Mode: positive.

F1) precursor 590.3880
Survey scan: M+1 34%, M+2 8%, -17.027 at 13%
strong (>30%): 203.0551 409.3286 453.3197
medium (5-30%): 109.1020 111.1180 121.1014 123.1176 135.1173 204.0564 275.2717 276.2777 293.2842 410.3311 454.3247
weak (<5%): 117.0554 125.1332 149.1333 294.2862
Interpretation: Ion C30H56NO10+, likely [M+NH4]+ of C30H52O10; structure open. Retention 2.9 min. CE 20.
Peaks:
  109.1020 C8H13+
  111.1180 C8H15+
  117.0554 C5H9O3+
  121.1014 C9H13+
  123.1176 C9H15+
  135.1173 C10H15+
  203.0551 C8H11O6+
  275.2717 C20H35+
  293.2842 C20H37O+
  409.3286 C25H45O4+
  453.3197 C26H45O6+

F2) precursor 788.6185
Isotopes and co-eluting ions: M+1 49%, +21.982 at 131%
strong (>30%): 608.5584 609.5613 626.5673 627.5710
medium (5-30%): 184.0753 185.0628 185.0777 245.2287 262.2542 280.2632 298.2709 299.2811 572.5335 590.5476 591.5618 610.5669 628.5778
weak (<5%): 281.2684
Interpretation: A weak lead: HexCer 38:1;O4, C44H85NO10, [M+H]+. This scan alone may not settle the call. Retention 4.4 min. CE 20.
Peaks:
  184.0753 C12H10NO+
  245.2287 C18H29+
  262.2542 C18H32N+
  280.2632 C18H34NO+
  298.2709 C18H36NO2+
  590.5476 C38H72NO3+
  608.5584 C38H74NO4+
  626.5673 C38H76NO5+

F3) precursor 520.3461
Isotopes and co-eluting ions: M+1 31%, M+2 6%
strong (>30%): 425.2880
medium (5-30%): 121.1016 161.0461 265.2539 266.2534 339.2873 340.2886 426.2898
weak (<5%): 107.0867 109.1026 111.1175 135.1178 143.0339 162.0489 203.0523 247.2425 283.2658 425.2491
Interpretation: Best ion formula, uncertain: C26H50NO9+. Retention 2.4 min. CE 20.
Peaks:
  121.1016 C9H13+
  161.0461 C6H9O5+
  265.2539 C18H33O+
  339.2873 C21H39O3+
  425.2880 C24H41O6+ loss of C2H9NO3

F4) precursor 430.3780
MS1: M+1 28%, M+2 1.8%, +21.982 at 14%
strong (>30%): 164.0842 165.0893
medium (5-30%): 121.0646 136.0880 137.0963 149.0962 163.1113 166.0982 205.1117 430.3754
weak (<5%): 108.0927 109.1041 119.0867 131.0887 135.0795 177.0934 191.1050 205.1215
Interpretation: Best ion formula, uncertain: C29H49O2+. What was isolated is the M+1 isotope of that ion. Retention 4.9 min. CE 20.

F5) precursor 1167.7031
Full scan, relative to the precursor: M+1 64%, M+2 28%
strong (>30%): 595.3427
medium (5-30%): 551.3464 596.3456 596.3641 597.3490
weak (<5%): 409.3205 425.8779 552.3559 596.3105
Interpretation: Best ion formula, uncertain: C60H104NaO20+. Another ion of the same compound would help confirm this. Some main peaks are unassigned, so the spectrum may be mixed. Retention 2.9 min. CE 20.

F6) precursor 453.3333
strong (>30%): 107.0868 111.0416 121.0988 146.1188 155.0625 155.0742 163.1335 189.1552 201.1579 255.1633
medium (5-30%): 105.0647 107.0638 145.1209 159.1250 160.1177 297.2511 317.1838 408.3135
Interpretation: Best ion formula, uncertain: C30H45O3+. This scan alone may not settle the call. Some main peaks are unassigned, so the spectrum may be mixed. Retention 1.0 min. CE 20.

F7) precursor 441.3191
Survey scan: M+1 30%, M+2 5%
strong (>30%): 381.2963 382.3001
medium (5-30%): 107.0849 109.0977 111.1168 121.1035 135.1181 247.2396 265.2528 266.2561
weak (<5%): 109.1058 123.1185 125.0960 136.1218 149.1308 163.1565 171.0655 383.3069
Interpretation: Best ion formula, uncertain: C25H45O6+. Retention 2.8 min. CE 20.
Peaks:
  107.0849 C8H11+
  111.1168 C8H15+
  135.1181 C10H15+
  149.1308 C11H17+
  247.2396 C18H31+
  265.2528 C18H33O+
  381.2963 C23H41O4+ loss of C2H4O2

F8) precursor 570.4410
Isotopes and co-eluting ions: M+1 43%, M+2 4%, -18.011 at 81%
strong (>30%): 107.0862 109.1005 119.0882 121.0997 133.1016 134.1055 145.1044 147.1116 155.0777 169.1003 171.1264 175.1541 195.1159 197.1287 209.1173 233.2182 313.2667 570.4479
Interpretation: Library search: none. Formula: undetermined. Low-mass fragments fit 147.1116 C6H15N2O2+, 133.1016 C10H13+, 107.0862 C8H11+. Retention 5.3 min. CE 20.

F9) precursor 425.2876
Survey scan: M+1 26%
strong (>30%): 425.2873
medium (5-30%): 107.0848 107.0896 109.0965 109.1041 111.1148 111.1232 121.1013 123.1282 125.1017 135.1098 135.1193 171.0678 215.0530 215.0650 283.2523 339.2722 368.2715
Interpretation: Best ion formula, uncertain: C24H41O6+. This scan alone may not settle the call. Retention 2.3 min. CE 20.

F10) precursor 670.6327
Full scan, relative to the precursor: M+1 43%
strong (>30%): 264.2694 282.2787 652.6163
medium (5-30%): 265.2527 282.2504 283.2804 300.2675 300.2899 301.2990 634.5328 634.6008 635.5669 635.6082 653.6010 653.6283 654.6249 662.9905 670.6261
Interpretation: Ion formula C41H84NO5+; adduct and structure open. Retention 5.6 min. CE 20.
Peaks:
  264.2694 C18H34N+
  265.2527 C18H33O+
  282.2787 C18H36NO+
  300.2675 C21H34N+
  300.2899 C18H38NO2+
  653.6010 C41H81O5+ loss of NH3

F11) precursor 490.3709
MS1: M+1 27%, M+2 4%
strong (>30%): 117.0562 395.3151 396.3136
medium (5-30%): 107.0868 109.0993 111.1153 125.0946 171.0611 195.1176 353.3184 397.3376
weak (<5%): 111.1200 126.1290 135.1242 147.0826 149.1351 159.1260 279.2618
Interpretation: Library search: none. Formula: undetermined. Low-mass fragments fit 111.1153 C8H15+, 107.0868 C8H11+. Retention 2.9 min. CE 20.

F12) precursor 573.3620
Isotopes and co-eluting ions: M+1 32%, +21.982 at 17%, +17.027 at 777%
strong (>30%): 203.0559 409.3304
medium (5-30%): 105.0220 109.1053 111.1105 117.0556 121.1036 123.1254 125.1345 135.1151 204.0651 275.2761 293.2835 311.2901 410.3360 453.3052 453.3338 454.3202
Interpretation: Best ion formula, uncertain: C30H53O10+. Another ion of the same compound would help confirm this. Retention 2.9 min. CE 20.
Peaks:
  117.0556 C5H9O3+
  135.1151 C10H15+
  203.0559 C8H11O6+
  275.2761 C20H35+
  293.2835 C20H37O+
  409.3304 C25H45O4+

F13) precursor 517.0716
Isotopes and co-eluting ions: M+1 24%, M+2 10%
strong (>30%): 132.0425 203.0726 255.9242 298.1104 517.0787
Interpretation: Ion C22H22KO12+, likely [M+K]+ of C22H22O12; structure open. Another ion of the same compound would help confirm this. Retention 0.2 min. CE 20.
Peaks:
  203.0726 C12H11O3+
  517.0787 C22H22KO12+ precursor

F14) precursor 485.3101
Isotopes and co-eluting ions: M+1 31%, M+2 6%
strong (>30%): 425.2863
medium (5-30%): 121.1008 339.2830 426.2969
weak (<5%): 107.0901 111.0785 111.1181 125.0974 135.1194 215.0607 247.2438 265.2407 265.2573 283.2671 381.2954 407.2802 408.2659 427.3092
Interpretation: Best ion formula, uncertain: C26H45O8+. Retention 2.4 min. CE 20.
Peaks:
  121.1008 C9H13+
  425.2863 C24H41O6+ loss of C2H4O2

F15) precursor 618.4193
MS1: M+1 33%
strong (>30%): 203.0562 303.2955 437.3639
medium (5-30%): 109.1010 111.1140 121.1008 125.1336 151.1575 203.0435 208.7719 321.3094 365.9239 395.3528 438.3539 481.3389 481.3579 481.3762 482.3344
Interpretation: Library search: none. Formula: undetermined. Neutral losses: C6H12O6 to 438.3539. Low-mass fragments fit 125.1336 C9H17+. Retention 3.3 min. CE 20.

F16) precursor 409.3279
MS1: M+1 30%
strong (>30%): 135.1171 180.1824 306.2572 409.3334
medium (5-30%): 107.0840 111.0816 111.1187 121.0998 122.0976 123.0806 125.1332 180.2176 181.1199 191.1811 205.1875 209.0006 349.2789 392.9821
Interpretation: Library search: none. Formula: undetermined. Low-mass fragments fit 125.1332 C9H17+, 122.0976 C8H12N+. Retention 3.2 min. CE 20.

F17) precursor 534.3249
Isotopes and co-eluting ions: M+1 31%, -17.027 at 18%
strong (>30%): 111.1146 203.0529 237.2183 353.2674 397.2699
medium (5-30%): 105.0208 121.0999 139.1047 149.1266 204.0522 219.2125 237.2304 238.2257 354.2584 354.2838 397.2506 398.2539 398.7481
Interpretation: Best ion formula, uncertain: C26H48NO10+. This scan alone may not settle the call. Retention 2.1 min. CE 20.
Peaks:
  121.0999 C9H13+
  203.0529 C8H11O6+
  204.0522 C7H10NO6+
  219.2125 C16H27+
  353.2674 C21H37O4+
  398.2539 C21H36NO6+

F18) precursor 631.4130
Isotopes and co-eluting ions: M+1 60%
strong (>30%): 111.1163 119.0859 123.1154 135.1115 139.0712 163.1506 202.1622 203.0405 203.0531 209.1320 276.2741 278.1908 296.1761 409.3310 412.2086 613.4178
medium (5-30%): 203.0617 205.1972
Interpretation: Best ion formula, uncertain: C32H59N2O10+. Another ion of the same compound would help confirm this. Retention 2.9 min. CE 20.
Peaks:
  111.1163 C8H15+
  119.0859 C9H11+
  123.1154 C9H15+
  135.1115 C5H15N2O2+
  139.0712 C3H11N2O4+
  203.0405 C4H11O9+
  205.1972 C15H25+
  209.1320 C16H17+
  278.1908 C20H24N+

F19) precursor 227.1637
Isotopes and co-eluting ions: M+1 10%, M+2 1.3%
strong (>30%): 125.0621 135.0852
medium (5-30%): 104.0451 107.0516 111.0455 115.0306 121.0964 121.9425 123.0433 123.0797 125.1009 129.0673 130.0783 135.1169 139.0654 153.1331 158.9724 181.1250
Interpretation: Best ion formula, uncertain: C13H23O3+. This scan alone may not settle the call. Some main peaks are unassigned, so the spectrum may be mixed. Retention 0.9 min. CE 20.

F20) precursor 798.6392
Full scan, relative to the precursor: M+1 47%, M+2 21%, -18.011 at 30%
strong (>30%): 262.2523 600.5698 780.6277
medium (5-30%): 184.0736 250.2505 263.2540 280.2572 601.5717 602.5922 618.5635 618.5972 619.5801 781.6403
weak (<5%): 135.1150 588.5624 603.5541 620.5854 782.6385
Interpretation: A weak lead: HexCer 40:2;O3, C46H87NO9, [M+H]+. Retention 5.0 min. CE 20.
Peaks:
  250.2505 C17H32N+
  262.2523 C18H32N+
  600.5698 C40H74NO2+
  602.5922 C40H76NO2+
  618.5972 C44H76N+
  619.5801 C44H75O+
  780.6277 C46H86NO8+ loss of H2O

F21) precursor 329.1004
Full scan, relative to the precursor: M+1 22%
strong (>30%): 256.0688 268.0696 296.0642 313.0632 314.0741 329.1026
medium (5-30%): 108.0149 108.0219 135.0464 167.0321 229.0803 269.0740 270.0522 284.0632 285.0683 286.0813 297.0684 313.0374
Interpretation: Best ion formula, uncertain: C18H17O6+. Some main peaks are unassigned, so the spectrum may be mixed. Retention 0.5 min. CE 20.

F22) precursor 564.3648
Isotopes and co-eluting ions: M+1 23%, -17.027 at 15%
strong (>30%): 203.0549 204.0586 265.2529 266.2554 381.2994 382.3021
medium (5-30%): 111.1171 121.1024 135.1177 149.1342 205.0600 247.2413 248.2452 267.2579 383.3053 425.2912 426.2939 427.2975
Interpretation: Ion C28H52NO10+, likely [M+NH4]+ of C28H48O10; structure open. What was isolated is the M+2 isotope of that ion. Retention 2.5 min. CE 20.

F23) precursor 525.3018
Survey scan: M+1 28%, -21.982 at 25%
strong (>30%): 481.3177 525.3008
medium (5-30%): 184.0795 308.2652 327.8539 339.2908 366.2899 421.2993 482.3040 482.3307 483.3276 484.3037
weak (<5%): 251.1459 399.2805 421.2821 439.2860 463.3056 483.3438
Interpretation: Ion C26H46NaO9+, likely [M+Na]+ of C26H46O9; structure open. Another ion of the same compound would help confirm this. Retention 2.4 min. CE 20.
Peaks:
  421.2821 C21H41O8+
  421.2993 C25H41O5+
  463.3056 C25H44NaO6+ loss of CH2O3
  481.3177 C25H46NaO7+ loss of CO2
  525.3008 C26H46NaO9+ precursor

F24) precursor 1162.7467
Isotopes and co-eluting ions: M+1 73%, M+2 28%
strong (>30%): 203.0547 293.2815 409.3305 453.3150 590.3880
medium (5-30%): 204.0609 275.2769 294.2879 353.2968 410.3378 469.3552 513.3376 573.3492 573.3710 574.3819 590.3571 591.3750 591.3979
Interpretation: Best ion formula, uncertain: C60H108NO20+. Another ion of the same compound would help confirm this. Retention 2.9 min. CE 20.
Peaks:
  203.0547 C8H11O6+
  293.2815 C20H37O+
  409.3305 C25H45O4+
  453.3150 C33H41O+
  469.3552 C27H49O6+

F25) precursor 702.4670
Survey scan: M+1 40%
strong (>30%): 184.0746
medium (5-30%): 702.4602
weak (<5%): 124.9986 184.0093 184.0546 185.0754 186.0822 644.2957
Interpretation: Probably PS O-31:3, C37H68NO9P, as [M+H]+. Retention 2.4 min. CE 20.

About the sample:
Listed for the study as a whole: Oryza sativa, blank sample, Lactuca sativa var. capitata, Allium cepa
MS platform: Waters Xevo G2 Q-Tof
Sample metadata: tissue: leaf, stem; organism: Sesamum indicum; growth med: soil (promix and vermiculite)
Title: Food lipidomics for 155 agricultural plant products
